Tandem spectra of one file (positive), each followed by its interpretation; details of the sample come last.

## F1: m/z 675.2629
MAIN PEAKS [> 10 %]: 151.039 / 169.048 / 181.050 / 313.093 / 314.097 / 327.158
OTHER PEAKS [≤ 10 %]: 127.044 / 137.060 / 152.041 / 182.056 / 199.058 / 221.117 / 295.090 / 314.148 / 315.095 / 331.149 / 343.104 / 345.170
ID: Tentatively COc1cc(CC(CO)C(CO)Cc2ccc(OC3OC(COC(=O)c4ccc(O)c(OC)c4)C(O)C(O)C3O)c(OC)c2)ccc1O or a related isomer (C34H42O14, [M+H]+). Class: Lignan glycosides. Eluted at 211 s.
Assigned peaks: 137.060 C8H9O2+ | 151.039 C8H7O3+ | 181.050 C9H9O4+ | 199.058 C9H11O5+ | 221.117 C13H17O3+ | 313.093 C14H17O8+ | 327.158 C20H23O4+ | 331.149 C26H19+ | 343.104 C15H19O9+ | 345.170 C20H25O5+
Chance of each structure for C34H42O14 [M+H]+: COc1cc(CC(CO)C(CO)Cc2ccc(OC3OC(COC(=O)c4ccc(O)c(OC)c4)C(O)C(O)C3O)c(OC)c2)ccc1O, p=56% | none of these, p=44%

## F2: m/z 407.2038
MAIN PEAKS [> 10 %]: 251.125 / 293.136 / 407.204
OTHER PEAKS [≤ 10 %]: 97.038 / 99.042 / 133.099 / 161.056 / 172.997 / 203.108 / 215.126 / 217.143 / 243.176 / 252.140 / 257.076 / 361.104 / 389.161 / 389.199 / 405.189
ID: Tentative composition C22H31O7+. A better scan would help confirm this. Eluted at 220 s.

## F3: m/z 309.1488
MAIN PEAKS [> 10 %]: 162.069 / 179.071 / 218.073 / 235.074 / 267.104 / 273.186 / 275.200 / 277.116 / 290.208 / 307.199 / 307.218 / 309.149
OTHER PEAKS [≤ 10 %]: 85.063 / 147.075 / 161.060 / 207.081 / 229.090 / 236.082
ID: Tentative composition C20H21O3+. Eluted at 237 s.

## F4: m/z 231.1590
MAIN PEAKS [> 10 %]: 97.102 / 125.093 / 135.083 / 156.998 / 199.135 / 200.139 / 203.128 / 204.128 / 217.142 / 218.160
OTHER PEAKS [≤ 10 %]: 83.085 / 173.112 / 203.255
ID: Tentative composition C12H23O4+. A better scan would help confirm this. Eluted at 319 s.
Assigned peaks: 83.085 C6H11+ | 97.102 C7H13+ | 203.128 C10H19O4+ (loss of C2H4) | 217.142 C11H21O4+ (loss of CH2)
Chance of each structure for C12H22O4 [M+H]+: 9-O-ethyl 1-O-methyl nonanedioate, CCOC(=O)CCCCCCCC(=O)OC, p=13% | ethyl 5-acetyloxyoctanoate, CCCC(CCCC(=O)OCC)OC(C)=O, p=4% | none of these, p=83%

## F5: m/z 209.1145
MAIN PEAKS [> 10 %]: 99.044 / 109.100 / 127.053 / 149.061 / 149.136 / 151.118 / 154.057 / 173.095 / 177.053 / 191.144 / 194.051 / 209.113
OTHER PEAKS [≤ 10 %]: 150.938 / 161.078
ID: Tentative composition C10H18NaO3+. A better scan would help confirm this. Eluted at 214 s.

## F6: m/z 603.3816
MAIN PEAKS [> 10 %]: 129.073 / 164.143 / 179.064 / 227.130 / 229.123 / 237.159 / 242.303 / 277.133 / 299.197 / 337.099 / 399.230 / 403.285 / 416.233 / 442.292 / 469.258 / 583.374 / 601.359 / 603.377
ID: Mass differences fit HF to 583.374. Low-mass fragments fit 164.143 C11H18N+. Eluted at 336 s.

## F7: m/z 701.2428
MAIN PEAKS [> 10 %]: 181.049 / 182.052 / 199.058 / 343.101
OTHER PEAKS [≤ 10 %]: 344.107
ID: Tentative composition C35H41O15+. Eluted at 224 s.
Assigned peaks: 181.049 C9H9O4+ | 199.058 C9H11O5+ | 343.101 C15H19O9+

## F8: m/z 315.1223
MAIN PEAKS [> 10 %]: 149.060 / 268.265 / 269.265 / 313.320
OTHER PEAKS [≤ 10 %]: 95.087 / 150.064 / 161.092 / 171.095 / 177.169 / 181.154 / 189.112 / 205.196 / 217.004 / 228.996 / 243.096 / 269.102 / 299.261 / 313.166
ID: [M+H]+ of C18H18O5, probably Diethylene glycol dibenzoate, O=C(OCCOCCOC(=O)c1ccccc1)c1ccccc1. Class: Benzene and substituted derivatives. Eluted at 330 s.
Assigned peaks: 149.060 C9H9O2+
Chance of each structure for C18H18O5 [M+H]+: Diethylene glycol dibenzoate, O=C(OCCOCCOC(=O)c1ccccc1)c1ccccc1, p=84% | none of these, p=16%

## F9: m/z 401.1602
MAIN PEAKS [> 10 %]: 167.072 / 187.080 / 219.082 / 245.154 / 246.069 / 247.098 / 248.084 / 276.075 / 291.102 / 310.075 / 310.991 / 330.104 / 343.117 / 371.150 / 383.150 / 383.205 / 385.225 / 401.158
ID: Tentative composition C22H25O7+. Much of the strong signal is not assigned to this ion. Eluted at 217 s.

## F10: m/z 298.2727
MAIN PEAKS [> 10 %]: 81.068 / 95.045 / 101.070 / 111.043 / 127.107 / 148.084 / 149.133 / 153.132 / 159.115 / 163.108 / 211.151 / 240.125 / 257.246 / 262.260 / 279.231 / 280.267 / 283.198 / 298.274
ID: Tentative composition C18H36NO2+. Much of the strong signal is not assigned to this ion. Eluted at 296 s.

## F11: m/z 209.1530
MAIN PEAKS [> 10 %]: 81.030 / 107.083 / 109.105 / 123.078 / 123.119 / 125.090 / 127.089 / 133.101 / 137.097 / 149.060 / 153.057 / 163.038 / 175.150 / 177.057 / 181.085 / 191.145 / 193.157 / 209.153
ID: Likely formula C13H20O2 ([M+H]+, ion C13H21O2+). Eluted at 216 s.

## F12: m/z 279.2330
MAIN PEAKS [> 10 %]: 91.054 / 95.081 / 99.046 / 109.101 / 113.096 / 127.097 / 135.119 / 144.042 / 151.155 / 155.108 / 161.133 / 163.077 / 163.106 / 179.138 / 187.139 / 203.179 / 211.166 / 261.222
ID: Tentative composition C18H31O2+. Eluted at 332 s.

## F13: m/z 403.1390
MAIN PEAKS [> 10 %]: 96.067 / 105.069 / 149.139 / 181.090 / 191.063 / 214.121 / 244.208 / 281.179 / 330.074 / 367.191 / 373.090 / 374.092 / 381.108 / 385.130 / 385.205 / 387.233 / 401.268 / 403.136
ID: The ion is C21H23O8+. A better scan would help confirm this. Much of the strong signal is not assigned to this ion. Eluted at 284 s.

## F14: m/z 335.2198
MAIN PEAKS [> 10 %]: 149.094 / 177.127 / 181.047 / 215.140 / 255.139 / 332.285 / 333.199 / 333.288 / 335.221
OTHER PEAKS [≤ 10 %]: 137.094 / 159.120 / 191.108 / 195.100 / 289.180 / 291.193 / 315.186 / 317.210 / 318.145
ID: Tentative composition C20H31O4+. A better scan would help confirm this. Eluted at 319 s.

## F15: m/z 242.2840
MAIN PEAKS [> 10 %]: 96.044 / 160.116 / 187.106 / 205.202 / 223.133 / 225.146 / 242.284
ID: Tentative composition C16H36N+. Eluted at 332 s.

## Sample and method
Species: Homo sapiens
MS platform: maXis
Preparation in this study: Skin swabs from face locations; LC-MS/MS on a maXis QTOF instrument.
Treatment: no cleanser (washout, water only)
Time: end of washout, week 4
Material: facial skin swab
Dataset: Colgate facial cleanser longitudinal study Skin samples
